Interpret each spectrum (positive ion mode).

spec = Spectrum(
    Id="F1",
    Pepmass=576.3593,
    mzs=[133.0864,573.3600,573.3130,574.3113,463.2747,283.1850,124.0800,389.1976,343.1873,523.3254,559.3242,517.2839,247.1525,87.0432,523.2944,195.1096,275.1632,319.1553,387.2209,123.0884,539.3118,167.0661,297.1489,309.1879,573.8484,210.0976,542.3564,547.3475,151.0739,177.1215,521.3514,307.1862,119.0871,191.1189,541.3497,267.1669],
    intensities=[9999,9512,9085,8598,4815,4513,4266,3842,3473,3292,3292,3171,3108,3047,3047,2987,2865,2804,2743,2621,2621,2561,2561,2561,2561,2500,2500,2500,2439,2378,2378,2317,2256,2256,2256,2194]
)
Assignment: Precursor loses C3H9N to 517.2839. Small ions: 87.0432 C4H7O2+. No formula scored well. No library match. Observed at 255 s.

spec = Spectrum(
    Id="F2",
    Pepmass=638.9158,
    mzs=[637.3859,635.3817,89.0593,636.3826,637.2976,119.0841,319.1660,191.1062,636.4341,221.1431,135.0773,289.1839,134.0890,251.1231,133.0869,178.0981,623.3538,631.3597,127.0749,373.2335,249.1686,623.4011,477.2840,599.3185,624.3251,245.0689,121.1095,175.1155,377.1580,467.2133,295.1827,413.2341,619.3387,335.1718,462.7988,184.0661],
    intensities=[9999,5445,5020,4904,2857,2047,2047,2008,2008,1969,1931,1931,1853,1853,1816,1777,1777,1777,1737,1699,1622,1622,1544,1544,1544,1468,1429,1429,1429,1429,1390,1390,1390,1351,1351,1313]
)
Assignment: Small ions: 127.0749 C7H11O2+, 89.0593 C4H9O2+. Commonly read as 89.0593 (polyethylene glycol unit), though other structures fit. No formula scored well. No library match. Observed at 267 s.

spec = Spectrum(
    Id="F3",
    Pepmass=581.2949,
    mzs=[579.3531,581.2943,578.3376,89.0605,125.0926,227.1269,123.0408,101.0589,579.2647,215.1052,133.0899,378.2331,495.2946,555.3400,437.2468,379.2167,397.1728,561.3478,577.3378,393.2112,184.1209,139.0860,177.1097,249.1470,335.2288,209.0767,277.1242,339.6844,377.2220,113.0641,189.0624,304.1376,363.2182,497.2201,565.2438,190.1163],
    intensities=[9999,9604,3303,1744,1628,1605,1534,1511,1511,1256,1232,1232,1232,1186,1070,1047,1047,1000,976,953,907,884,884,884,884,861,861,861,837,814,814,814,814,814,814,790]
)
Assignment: Precursor loses C3H2O3 to 495.2946. Small ions: 139.0860 C7H11N2O+. No formula scored well. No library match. Observed at 278 s.

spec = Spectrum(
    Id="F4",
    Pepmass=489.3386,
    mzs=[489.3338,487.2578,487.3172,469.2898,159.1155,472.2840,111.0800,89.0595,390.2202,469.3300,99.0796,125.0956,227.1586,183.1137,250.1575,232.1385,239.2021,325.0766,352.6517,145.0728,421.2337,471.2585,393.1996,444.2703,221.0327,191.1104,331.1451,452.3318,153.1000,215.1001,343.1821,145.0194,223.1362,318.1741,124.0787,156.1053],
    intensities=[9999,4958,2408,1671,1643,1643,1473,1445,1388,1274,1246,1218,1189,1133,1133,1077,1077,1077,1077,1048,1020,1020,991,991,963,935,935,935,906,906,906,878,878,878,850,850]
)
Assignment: Precursor loses HF to 469.3300. Small ions: 125.0956 C8H13O+, 111.0800 C7H11O+, 89.0595 C4H9O2+. Commonly read as 89.0595 (polyethylene glycol unit), though other structures fit. No formula scored well. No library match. Observed at 279 s.

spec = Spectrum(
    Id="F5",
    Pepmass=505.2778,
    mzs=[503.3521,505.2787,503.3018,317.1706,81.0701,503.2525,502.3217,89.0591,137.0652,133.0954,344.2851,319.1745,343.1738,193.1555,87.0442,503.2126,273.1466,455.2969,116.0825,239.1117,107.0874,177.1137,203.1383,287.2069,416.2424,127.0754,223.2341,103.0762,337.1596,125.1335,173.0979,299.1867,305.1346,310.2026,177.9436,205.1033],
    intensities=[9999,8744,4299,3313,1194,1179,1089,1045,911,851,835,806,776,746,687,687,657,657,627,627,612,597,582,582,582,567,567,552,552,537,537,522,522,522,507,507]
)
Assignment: Best ion formula, uncertain: C28H41O8+. A better scan would help confirm this. Some main peaks are unassigned, so the spectrum may be mixed. Observed at 297 s.

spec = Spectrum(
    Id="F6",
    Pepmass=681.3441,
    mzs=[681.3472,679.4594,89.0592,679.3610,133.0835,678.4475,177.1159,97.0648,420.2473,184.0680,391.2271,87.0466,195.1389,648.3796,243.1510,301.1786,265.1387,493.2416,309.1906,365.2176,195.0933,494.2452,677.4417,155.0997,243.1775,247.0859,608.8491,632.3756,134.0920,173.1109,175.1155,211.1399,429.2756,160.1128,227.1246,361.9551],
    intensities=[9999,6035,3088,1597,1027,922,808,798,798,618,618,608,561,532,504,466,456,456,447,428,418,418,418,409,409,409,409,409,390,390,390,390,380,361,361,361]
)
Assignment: Small ions: 97.0648 C6H9O+, 89.0592 C4H9O2+. Commonly read as 89.0592 (polyethylene glycol unit), though other structures fit. No formula scored well. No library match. Observed at 306 s.

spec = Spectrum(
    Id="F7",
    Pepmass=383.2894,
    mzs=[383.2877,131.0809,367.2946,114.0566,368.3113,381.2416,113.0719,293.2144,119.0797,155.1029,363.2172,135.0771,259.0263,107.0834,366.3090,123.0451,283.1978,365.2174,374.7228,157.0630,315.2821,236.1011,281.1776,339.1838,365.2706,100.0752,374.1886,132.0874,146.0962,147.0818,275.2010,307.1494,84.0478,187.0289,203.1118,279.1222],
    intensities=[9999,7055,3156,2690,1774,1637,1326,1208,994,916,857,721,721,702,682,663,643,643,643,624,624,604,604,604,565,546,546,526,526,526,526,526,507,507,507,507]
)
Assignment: Best ion formula, uncertain: C21H39N2O4+. A better scan would help confirm this. Observed at 306 s.

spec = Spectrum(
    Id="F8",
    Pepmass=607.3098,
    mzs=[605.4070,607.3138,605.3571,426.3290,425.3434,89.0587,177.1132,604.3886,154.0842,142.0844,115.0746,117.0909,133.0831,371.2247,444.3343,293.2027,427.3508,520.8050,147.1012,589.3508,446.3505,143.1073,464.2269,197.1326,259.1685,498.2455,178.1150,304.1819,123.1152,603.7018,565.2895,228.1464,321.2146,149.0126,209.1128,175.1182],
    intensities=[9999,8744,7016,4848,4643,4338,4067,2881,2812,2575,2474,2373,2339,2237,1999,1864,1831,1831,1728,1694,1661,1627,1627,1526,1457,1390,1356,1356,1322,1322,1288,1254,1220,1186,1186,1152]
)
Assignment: Small ions: 147.1012 C7H15O3+, 117.0909 C6H13O2+. No formula scored well. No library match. Observed at 316 s.

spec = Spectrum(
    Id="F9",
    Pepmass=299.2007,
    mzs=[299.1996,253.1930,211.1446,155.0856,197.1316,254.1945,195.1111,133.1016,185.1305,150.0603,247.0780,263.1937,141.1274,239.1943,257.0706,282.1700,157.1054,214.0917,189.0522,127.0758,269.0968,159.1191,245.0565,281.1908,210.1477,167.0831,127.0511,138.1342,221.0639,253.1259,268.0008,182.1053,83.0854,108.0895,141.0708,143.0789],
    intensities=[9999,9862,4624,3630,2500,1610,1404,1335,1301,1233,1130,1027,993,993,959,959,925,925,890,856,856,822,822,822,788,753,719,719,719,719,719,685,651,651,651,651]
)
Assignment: The ion is C20H27O2+. Observed at 320 s.

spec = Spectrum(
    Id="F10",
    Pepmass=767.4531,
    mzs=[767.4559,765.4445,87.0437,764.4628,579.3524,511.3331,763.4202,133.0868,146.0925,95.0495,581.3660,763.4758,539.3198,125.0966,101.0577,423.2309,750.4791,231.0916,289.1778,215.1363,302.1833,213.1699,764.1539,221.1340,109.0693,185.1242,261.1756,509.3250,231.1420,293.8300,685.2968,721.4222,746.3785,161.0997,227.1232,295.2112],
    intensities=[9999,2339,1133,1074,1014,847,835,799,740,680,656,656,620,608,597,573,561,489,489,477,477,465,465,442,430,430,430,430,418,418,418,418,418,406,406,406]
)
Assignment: Small ions: 95.0495 C6H7O+, 87.0437 C4H7O2+. No formula scored well. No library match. Observed at 326 s.

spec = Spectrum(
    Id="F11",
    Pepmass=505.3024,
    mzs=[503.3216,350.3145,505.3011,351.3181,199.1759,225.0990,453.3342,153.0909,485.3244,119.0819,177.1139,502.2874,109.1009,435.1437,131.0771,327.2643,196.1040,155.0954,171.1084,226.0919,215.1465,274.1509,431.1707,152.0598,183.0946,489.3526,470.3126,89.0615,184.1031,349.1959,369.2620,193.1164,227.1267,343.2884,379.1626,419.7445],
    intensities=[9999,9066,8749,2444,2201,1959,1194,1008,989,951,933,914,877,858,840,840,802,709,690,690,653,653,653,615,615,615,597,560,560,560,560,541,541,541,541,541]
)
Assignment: Small ions: 153.0909 C9H13O2+, 109.1009 C8H13+. No formula scored well. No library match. Observed at 328 s.

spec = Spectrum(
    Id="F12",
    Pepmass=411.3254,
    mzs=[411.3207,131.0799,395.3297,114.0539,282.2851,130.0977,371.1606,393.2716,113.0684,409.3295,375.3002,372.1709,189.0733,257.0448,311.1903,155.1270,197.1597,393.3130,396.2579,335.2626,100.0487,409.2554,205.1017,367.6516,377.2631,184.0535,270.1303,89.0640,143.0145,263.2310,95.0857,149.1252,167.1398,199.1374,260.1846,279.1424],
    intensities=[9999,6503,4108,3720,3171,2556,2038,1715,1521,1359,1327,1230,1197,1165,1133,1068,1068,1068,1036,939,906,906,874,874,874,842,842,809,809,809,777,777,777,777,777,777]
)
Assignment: Precursor loses H2O to 393.3130. Small ions: 95.0857 C7H11+. No formula scored well. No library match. Observed at 338 s.

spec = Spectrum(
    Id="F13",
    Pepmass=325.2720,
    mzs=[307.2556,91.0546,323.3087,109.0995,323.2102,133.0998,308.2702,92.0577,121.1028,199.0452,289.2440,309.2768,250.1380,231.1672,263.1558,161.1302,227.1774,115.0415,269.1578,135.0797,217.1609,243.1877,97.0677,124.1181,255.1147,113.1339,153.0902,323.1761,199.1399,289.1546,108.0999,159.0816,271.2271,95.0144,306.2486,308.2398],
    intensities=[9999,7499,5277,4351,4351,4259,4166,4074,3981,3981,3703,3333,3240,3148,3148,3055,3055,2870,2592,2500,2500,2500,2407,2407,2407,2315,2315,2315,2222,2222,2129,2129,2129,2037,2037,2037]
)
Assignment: Small ions: 91.0546 C7H7+. Commonly read as 91.0546 (benzyl or tropylium), though other structures fit. No formula scored well. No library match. Observed at 338 s.

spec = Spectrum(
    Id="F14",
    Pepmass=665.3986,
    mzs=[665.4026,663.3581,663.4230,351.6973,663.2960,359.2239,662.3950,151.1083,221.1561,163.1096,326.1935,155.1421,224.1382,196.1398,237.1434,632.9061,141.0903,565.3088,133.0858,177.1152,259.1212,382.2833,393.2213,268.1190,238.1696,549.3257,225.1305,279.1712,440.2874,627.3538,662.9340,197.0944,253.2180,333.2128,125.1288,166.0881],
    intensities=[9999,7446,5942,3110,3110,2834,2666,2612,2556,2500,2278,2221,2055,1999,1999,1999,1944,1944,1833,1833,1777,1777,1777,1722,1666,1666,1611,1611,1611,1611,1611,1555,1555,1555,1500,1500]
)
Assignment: Small ions: 141.0903 C8H13O2+, 133.0858 C6H13O3+. Commonly read as 133.0858 (polyethylene glycol unit), though other structures fit. No formula scored well. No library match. Observed at 349 s.

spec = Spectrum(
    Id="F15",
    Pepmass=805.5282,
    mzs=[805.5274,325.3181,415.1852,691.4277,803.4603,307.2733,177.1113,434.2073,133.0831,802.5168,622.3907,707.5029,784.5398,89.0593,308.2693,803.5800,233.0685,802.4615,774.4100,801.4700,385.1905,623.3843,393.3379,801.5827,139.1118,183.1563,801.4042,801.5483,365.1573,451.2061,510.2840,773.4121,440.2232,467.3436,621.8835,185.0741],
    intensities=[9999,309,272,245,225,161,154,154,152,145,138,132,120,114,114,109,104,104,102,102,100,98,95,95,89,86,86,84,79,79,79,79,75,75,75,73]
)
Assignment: Small ions: 139.1118 C9H15O+, 89.0593 C4H9O2+. Commonly read as 89.0593 (polyethylene glycol unit), though other structures fit. No formula scored well. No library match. Observed at 356 s.

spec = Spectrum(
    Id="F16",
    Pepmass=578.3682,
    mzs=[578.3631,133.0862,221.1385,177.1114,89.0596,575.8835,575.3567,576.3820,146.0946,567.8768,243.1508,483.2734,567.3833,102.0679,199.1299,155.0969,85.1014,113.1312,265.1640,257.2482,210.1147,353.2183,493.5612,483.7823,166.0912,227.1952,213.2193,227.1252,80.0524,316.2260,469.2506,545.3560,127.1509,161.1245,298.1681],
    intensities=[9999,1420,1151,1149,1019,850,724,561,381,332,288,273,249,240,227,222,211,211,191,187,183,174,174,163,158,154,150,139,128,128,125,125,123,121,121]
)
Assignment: Small ions: 89.0596 C4H9O2+, 85.1014 C6H13+. Commonly read as 89.0596 (polyethylene glycol unit), though other structures fit. No formula scored well. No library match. Observed at 359 s.
